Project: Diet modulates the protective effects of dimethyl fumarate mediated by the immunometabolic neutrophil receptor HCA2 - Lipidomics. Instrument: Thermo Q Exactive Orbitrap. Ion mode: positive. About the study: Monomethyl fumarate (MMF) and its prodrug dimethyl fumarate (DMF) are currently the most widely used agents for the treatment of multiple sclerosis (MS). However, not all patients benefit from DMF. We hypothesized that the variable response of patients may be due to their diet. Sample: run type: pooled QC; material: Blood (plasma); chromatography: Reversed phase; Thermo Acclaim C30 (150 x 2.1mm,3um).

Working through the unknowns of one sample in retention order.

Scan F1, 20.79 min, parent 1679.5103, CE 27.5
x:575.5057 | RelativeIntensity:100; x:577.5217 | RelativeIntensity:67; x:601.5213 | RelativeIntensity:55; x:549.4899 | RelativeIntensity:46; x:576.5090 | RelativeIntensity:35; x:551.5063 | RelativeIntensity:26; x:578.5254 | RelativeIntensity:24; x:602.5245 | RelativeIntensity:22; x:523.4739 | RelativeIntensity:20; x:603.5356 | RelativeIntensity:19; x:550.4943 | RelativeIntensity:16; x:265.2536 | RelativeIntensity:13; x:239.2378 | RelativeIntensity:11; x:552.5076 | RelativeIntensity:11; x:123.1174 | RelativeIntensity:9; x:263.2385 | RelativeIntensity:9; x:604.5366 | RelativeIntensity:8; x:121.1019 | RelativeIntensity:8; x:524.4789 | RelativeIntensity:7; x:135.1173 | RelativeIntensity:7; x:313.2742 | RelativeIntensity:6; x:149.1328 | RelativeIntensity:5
Composition C106H200NO12+; not identified further. Another ion of the same compound would help confirm this. Much of the strong signal is not assigned to this ion.

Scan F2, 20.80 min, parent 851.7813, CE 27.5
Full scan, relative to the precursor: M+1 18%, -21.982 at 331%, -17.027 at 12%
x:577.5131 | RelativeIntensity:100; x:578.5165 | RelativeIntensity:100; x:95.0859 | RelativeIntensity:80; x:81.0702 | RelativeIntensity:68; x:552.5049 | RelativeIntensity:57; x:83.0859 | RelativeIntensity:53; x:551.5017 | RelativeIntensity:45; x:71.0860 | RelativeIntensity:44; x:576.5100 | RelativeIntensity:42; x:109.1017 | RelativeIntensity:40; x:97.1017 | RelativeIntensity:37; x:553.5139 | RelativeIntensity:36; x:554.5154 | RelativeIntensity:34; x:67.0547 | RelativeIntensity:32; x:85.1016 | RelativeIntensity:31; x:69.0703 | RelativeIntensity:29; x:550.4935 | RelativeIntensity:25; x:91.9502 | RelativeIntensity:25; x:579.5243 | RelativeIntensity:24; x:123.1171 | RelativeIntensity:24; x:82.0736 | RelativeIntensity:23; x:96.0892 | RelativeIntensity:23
Tentative composition C52H103N2O6+. Another ion of the same compound would help confirm this. (p = 0.73).
Peak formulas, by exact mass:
  67.0547 C5H7+
  69.0703 C5H9+
  71.0860 C5H11+
  81.0702 C6H9+
  83.0859 C6H11+
  85.1016 C6H13+
  95.0859 C7H11+
  97.1017 C7H13+
  109.1017 C8H13+
  123.1171 C9H15+
  551.5017 C35H67O4+
  554.5154 C34H68NO4+
  578.5165 C36H68NO4+

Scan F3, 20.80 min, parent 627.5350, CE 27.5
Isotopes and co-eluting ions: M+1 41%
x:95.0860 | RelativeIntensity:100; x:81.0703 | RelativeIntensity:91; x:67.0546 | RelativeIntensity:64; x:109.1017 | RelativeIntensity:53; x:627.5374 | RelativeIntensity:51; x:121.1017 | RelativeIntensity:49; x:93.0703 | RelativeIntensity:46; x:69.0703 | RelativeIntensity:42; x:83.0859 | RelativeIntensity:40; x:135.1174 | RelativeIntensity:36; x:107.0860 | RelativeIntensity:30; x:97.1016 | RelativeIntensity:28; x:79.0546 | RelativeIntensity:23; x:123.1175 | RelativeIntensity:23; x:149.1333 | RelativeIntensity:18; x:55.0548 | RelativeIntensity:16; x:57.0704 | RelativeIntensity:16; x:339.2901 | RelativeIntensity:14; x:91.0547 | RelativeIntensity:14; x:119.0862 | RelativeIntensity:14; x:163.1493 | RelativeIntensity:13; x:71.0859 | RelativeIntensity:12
Ion C41H71O4+, likely [M+H-H2O]+ of C41H72O5; structure open. Likely class: Glycerolipids. (p = 0.87).
Peak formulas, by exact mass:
  55.0548 C4H7+
  57.0704 C4H9+
  67.0546 C5H7+
  69.0703 C5H9+
  71.0859 C5H11+
  79.0546 C6H7+
  81.0703 C6H9+
  83.0859 C6H11+
  91.0547 C7H7+
  93.0703 C7H9+
  95.0860 C7H11+
  97.1016 C7H13+
  107.0860 C8H11+
  109.1017 C8H13+
  119.0862 C9H11+
  121.1017 C9H13+
  123.1175 C9H15+
  135.1174 C10H15+
  149.1333 C11H17+
  163.1493 C12H19+
  339.2901 C21H39O3+
  627.5374 C41H71O4+ (precursor)

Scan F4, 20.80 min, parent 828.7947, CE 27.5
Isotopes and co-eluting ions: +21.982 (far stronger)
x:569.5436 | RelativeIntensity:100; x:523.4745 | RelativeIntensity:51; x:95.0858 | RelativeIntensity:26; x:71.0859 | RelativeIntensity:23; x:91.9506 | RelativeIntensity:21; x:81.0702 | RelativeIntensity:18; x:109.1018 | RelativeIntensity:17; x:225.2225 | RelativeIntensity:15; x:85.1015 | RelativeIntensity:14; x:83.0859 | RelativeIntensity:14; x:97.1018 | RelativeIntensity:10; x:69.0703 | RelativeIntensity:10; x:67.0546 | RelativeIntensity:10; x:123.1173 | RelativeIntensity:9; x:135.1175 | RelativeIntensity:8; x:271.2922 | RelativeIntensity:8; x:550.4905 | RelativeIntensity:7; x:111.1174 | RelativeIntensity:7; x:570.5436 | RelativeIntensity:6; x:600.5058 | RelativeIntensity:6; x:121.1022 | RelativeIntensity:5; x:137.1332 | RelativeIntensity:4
Low-mass fragments fit 135.1175 C10H15+, 123.1173 C9H15+, 111.1174 C8H15+, 109.1018 C8H13+, 97.1018 C7H13+, 95.0858 C7H11+, 85.1015 C6H13+, 83.0859 C6H11+, 81.0702 C6H9+, 71.0859 C5H11+, 69.0703 C5H9+, 67.0546 C5H7+.

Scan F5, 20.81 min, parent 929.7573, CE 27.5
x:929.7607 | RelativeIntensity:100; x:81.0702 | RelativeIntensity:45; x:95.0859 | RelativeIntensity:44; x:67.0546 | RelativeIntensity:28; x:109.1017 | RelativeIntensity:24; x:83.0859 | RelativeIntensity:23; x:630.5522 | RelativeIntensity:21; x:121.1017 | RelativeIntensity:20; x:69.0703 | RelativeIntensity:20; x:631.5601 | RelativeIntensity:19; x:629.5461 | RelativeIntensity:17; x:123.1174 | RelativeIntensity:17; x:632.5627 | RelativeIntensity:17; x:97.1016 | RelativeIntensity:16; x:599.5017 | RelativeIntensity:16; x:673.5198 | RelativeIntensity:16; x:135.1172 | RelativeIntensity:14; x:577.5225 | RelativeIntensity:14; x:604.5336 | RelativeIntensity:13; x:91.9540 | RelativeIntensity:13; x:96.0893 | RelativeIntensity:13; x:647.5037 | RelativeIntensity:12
Tentative composition C59H102NaO6+. The spectrum may be mixed.
Peak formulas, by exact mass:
  67.0546 C5H7+
  69.0703 C5H9+
  81.0702 C6H9+
  83.0859 C6H11+
  95.0859 C7H11+
  97.1016 C7H13+
  109.1017 C8H13+
  121.1017 C9H13+
  123.1174 C9H15+
  135.1172 C10H15+
  629.5461 C39H74NaO4+
  673.5198 C43H70NaO4+
  929.7607 C59H102NaO6+ (precursor)

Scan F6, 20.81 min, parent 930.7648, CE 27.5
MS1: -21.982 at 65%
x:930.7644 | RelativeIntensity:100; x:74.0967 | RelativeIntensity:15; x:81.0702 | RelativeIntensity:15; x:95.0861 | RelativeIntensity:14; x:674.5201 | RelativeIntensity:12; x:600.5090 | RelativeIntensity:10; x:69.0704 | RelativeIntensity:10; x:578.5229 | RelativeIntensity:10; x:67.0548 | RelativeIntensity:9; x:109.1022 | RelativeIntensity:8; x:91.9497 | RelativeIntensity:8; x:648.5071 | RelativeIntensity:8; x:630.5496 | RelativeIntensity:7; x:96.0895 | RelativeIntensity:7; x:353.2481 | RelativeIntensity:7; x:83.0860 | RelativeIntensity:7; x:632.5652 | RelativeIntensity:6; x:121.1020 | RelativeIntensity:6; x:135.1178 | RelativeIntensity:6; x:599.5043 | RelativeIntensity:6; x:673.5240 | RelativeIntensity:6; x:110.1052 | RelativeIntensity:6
Tentative composition C59H102NaO6+. The selected precursor is its M+1 isotope peak. (p = 0.89)

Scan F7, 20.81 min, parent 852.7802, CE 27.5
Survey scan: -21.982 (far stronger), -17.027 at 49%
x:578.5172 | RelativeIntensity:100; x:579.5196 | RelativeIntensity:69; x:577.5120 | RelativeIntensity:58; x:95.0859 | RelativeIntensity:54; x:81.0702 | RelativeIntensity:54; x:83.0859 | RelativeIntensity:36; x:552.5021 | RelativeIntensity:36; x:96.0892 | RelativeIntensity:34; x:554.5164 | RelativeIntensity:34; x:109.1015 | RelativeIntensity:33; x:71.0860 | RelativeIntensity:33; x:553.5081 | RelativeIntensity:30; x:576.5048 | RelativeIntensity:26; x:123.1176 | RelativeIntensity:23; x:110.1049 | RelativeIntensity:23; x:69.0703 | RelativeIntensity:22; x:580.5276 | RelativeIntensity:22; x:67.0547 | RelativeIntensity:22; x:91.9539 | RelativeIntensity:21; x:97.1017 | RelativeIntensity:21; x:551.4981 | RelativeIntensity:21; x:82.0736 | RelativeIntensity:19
Low-mass fragments fit 123.1176 C9H15+, 109.1015 C8H13+, 97.1017 C7H13+, 95.0859 C7H11+, 83.0859 C6H11+, 81.0702 C6H9+, 71.0860 C5H11+, 69.0703 C5H9+, 67.0547 C5H7+.

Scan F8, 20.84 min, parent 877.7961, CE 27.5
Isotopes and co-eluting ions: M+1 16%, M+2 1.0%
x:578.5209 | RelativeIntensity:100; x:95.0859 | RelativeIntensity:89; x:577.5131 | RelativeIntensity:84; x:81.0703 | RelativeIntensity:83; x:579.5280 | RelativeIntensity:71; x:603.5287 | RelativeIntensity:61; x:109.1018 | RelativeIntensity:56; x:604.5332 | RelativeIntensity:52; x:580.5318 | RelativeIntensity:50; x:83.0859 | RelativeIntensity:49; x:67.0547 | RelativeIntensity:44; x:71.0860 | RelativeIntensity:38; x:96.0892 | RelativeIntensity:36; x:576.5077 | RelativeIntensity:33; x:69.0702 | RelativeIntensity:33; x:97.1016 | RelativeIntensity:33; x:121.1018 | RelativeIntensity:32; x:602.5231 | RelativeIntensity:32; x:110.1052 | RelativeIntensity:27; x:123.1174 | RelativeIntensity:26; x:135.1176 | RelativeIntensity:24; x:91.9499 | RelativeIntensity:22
Tentative composition C54H105N2O6+. Another ion of the same compound would help confirm this. (p = 0.85).
Peak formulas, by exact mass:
  67.0547 C5H7+
  69.0702 C5H9+
  71.0860 C5H11+
  81.0703 C6H9+
  83.0859 C6H11+
  95.0859 C7H11+
  97.1016 C7H13+
  109.1018 C8H13+
  121.1018 C9H13+
  123.1174 C9H15+
  135.1176 C10H15+
  577.5131 C32H69N2O6+
  580.5318 C36H70NO4+
  603.5287 C34H71N2O6+
  604.5332 C38H70NO4+

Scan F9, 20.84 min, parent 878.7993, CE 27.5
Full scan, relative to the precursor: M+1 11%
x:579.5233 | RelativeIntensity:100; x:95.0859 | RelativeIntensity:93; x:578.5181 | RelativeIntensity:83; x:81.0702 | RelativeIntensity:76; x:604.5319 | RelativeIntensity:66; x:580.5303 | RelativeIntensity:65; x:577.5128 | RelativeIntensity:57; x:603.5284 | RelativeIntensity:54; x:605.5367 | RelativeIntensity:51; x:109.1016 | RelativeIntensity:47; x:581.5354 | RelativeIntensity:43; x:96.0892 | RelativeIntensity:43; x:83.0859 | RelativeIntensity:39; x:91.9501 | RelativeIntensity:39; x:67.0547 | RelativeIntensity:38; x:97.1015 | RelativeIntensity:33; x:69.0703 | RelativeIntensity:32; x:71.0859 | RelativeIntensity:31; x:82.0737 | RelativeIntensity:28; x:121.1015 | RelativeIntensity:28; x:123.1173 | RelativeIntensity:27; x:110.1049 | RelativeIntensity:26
Tentative composition C55H106NO6+. The selected precursor is its M+2 isotope peak. (p = 0.66)

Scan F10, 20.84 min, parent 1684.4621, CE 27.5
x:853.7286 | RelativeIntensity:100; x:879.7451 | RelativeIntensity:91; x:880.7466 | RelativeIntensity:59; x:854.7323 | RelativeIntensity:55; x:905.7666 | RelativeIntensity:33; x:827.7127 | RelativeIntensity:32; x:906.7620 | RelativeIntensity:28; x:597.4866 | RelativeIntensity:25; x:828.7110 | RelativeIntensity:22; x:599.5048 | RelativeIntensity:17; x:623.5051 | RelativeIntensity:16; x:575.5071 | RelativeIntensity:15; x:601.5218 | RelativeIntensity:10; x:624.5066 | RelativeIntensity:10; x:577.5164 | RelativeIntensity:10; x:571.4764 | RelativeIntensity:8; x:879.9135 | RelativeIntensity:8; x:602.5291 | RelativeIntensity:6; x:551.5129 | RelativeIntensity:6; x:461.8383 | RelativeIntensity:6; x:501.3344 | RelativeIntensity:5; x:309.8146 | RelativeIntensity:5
Tentative composition C106H196NaO12+. Another ion of the same compound would help confirm this. Much of the strong signal is not assigned to this ion.

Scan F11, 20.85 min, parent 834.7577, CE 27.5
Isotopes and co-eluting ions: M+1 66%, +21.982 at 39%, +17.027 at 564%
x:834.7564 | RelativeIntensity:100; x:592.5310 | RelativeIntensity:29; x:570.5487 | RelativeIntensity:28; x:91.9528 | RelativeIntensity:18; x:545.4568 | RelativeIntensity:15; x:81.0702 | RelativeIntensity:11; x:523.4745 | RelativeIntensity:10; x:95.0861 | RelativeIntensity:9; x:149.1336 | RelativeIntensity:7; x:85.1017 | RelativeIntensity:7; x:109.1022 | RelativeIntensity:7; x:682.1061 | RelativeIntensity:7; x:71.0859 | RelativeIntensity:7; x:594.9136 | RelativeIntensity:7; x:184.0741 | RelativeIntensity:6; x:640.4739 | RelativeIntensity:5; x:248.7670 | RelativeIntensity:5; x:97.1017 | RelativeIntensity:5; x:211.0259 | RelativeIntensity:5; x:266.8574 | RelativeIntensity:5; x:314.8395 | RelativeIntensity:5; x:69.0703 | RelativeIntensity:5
Tentative composition C52H100NO6+. This scan alone may not settle the call. (p = 0.74).
Peak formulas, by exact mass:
  69.0703 C5H9+
  71.0859 C5H11+
  81.0702 C6H9+
  85.1017 C6H13+
  95.0861 C7H11+
  97.1017 C7H13+
  109.1022 C8H13+
  149.1336 C11H17+
  184.0741 C9H12O4+•
  523.4745 C33H63O4+
  570.5487 C35H72NO4+
  592.5310 C37H70NO4+
  834.7564 C52H100NO6+ (precursor)

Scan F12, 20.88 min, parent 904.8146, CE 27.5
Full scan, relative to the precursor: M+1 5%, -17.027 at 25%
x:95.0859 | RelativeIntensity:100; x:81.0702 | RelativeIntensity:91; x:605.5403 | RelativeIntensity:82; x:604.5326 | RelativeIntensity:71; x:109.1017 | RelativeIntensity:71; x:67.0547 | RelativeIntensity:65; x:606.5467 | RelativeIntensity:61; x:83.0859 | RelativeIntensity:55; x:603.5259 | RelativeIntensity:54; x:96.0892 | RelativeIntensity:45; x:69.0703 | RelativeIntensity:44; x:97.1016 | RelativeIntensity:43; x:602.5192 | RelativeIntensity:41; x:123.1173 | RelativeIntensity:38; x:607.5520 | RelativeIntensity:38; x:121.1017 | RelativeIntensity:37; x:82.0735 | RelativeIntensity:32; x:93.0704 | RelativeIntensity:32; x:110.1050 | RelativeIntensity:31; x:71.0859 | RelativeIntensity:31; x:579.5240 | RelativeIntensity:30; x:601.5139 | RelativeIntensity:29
Low-mass fragments fit 123.1173 C9H15+, 121.1017 C9H13+, 109.1017 C8H13+, 97.1016 C7H13+, 95.0859 C7H11+, 93.0704 C7H9+, 83.0859 C6H11+, 81.0702 C6H9+, 71.0859 C5H11+, 69.0703 C5H9+, 67.0547 C5H7+.

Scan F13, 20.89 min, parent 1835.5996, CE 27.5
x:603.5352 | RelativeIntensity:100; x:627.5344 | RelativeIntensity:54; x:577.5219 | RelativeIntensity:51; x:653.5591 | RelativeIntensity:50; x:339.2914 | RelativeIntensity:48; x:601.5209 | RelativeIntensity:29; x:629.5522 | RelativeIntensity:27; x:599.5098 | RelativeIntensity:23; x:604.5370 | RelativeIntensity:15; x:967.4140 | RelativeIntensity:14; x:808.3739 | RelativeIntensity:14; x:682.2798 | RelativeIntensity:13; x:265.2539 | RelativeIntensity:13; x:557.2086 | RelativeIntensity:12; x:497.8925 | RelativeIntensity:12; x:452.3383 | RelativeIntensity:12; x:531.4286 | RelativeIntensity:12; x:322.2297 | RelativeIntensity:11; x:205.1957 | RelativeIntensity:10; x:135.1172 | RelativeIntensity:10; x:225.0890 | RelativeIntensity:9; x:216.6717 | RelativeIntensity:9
Tentative composition C118H212NO12+. Another ion of the same compound would help confirm this. Much of the strong signal is not assigned to this ion.

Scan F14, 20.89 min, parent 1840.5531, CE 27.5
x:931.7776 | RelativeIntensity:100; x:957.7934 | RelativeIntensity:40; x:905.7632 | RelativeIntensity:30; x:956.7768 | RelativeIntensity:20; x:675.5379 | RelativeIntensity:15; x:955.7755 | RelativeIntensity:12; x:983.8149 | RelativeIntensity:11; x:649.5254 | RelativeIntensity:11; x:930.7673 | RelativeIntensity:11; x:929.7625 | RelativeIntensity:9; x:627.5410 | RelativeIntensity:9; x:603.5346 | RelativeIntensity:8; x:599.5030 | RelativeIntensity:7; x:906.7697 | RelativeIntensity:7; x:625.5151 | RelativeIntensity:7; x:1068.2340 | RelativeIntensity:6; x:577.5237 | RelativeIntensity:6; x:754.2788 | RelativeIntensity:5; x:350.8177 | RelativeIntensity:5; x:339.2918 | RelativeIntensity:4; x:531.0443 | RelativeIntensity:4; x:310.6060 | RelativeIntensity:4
Tentative composition C118H208NaO12+. Another ion of the same compound would help confirm this. Much of the strong signal is not assigned to this ion.

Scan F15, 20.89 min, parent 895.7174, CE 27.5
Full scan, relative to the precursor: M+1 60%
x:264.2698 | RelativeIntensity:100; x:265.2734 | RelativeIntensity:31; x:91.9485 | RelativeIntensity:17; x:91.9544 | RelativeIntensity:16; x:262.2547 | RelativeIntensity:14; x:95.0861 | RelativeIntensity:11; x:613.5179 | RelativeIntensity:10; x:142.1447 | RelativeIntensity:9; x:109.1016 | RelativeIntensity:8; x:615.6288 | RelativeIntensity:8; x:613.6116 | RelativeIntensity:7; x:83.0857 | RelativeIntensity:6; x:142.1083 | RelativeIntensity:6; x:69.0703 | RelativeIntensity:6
Composition C55H100KO6+; not identified further. Another ion of the same compound would help confirm this. Much of the strong signal is not assigned to this ion.

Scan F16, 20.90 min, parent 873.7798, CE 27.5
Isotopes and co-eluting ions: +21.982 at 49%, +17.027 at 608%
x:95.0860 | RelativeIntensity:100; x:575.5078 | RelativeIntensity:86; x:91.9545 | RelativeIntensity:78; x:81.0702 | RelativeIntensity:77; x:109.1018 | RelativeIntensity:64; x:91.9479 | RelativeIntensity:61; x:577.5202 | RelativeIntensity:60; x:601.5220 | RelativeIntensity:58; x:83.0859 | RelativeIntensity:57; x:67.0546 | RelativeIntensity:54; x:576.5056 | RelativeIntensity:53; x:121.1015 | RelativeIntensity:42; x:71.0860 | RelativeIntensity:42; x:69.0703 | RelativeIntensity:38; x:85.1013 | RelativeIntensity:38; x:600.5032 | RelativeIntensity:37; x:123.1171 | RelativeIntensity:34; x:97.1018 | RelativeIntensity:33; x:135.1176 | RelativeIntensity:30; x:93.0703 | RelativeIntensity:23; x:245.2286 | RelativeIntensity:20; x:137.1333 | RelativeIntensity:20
Low-mass fragments fit 137.1333 C10H17+, 135.1176 C10H15+, 123.1171 C9H15+, 121.1015 C9H13+, 109.1018 C8H13+, 97.1018 C7H13+, 95.0860 C7H11+, 93.0703 C7H9+, 85.1013 C6H13+, 83.0859 C6H11+, 81.0702 C6H9+, 71.0860 C5H11+, 69.0703 C5H9+, 67.0546 C5H7+.

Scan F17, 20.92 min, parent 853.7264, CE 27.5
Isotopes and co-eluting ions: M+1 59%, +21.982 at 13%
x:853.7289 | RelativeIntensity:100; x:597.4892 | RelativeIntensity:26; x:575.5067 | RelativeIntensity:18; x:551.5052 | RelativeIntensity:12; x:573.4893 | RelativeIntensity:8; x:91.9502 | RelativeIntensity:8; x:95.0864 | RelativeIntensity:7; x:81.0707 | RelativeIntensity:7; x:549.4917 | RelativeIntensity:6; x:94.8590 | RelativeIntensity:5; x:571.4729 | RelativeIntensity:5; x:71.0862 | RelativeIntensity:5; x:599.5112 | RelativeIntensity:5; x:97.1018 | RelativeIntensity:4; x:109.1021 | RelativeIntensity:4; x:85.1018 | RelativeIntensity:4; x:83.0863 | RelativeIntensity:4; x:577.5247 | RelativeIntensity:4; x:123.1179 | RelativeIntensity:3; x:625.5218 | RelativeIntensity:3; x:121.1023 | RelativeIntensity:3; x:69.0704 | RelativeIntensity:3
Ion C53H98NaO6+, likely [M+Na]+ of C53H98O6; structure open. (p = 0.86).
Peak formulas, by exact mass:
  69.0704 C5H9+
  71.0862 C5H11+
  81.0707 C6H9+
  83.0863 C6H11+
  85.1018 C6H13+
  95.0864 C7H11+
  97.1018 C7H13+
  109.1021 C8H13+
  121.1023 C9H13+
  123.1179 C9H15+
  549.4917 C35H65O4+
  577.5247 C37H69O4+
  597.4892 C37H66NaO4+
  625.5218 C39H70NaO4+
  853.7289 C53H98NaO6+ (precursor)

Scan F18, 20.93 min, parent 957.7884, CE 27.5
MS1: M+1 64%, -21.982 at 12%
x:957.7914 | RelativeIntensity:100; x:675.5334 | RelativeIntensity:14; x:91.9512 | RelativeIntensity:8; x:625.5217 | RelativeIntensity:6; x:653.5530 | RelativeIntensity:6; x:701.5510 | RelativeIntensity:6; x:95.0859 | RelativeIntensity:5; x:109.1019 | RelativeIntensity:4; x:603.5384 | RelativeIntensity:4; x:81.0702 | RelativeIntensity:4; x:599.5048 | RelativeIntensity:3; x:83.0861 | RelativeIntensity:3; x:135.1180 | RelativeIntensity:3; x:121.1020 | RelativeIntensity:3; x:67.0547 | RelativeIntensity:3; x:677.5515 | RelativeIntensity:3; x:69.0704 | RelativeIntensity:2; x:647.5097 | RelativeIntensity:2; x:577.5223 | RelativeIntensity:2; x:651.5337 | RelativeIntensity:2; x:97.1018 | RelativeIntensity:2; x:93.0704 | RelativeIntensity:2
Tentative composition C61H106NaO6+.
Peak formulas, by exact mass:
  67.0547 C5H7+
  69.0704 C5H9+
  81.0702 C6H9+
  83.0861 C6H11+
  93.0704 C7H9+
  95.0859 C7H11+
  97.1018 C7H13+
  109.1019 C8H13+
  121.1020 C9H13+
  135.1180 C10H15+
  647.5097 C43H67O4+
  701.5510 C45H74NaO4+
  957.7914 C61H106NaO6+ (precursor)

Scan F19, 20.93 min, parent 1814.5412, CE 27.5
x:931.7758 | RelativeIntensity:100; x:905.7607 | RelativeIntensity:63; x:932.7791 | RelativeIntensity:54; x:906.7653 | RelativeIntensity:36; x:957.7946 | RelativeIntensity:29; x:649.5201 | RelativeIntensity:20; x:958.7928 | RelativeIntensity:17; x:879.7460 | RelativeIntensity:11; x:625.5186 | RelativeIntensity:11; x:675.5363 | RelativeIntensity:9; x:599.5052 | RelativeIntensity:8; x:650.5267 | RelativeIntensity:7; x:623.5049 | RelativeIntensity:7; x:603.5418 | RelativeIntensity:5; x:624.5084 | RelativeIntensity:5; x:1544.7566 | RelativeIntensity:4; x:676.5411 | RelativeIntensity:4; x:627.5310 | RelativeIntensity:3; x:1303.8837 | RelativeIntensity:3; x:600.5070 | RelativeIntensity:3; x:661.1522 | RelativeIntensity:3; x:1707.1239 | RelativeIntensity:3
Tentative composition C118H205O12+. Another ion of the same compound would help confirm this. Much of the strong signal is not assigned to this ion.

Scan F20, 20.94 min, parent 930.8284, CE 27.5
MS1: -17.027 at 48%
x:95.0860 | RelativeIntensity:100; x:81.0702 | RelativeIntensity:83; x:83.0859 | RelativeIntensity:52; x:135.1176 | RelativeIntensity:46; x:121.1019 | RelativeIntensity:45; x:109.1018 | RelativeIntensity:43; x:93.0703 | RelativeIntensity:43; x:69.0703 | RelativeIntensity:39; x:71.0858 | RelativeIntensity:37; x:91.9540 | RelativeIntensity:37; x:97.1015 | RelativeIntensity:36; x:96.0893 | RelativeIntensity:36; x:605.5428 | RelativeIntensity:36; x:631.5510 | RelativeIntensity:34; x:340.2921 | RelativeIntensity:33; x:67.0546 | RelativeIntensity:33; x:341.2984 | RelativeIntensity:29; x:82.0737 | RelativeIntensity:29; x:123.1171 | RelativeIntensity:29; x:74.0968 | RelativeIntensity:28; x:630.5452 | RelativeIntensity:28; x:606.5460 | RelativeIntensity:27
Low-mass fragments fit 135.1176 C10H15+, 123.1171 C9H15+, 121.1019 C9H13+, 109.1018 C8H13+, 97.1015 C7H13+, 95.0860 C7H11+, 93.0703 C7H9+, 83.0859 C6H11+, 81.0702 C6H9+, 74.0968 C4H12N+, 71.0858 C5H11+, 69.0703 C5H9+, 67.0546 C5H7+.

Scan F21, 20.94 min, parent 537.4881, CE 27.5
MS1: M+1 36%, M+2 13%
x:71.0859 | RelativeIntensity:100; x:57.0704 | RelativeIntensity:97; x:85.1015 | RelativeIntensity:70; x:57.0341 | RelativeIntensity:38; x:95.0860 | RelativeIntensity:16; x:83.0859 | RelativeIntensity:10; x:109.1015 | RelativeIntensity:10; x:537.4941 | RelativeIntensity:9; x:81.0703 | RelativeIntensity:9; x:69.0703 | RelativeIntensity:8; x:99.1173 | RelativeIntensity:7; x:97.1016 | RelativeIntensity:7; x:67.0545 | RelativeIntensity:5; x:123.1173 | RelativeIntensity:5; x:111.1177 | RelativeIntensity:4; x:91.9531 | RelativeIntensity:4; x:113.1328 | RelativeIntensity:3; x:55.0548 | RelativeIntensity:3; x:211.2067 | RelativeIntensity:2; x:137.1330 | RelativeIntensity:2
Tentative composition C34H65O4+.
Peak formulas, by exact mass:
  57.0341 C3H5O+
  57.0704 C4H9+
  67.0545 C5H7+
  69.0703 C5H9+
  71.0859 C5H11+
  81.0703 C6H9+
  83.0859 C6H11+
  85.1015 C6H13+
  95.0860 C7H11+
  97.1016 C7H13+
  99.1173 C7H15+
  109.1015 C8H13+
  111.1177 C8H15+
  123.1173 C9H15+
  537.4941 C34H65O4+ (precursor)

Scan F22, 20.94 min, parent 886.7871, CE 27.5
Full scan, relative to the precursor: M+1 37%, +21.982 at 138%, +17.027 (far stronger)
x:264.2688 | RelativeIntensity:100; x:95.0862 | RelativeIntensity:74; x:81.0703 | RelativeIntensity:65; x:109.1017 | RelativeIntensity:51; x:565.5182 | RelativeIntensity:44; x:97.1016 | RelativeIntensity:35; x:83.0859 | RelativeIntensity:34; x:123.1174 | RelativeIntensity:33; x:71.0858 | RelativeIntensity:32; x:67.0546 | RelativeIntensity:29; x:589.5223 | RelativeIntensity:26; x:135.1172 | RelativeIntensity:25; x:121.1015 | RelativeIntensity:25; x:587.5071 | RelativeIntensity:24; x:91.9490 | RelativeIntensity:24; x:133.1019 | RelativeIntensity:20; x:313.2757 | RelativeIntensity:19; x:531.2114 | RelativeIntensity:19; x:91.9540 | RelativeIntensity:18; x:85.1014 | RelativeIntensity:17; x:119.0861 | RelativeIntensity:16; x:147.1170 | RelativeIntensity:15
Tentative composition C56H104NO6+. This scan alone may not settle the call. (p = 0.87).
Peak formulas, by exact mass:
  67.0546 C5H7+
  71.0858 C5H11+
  81.0703 C6H9+
  83.0859 C6H11+
  85.1014 C6H13+
  95.0862 C7H11+
  97.1016 C7H13+
  109.1017 C8H13+
  119.0861 C9H11+
  121.1015 C9H13+
  123.1174 C9H15+
  133.1019 C10H13+
  135.1172 C10H15+
  147.1170 C11H15+
  264.2688 C18H34N+
  313.2757 C19H37O3+
  565.5182 C36H69O4+
  587.5071 C38H67O4+
  589.5223 C38H69O4+
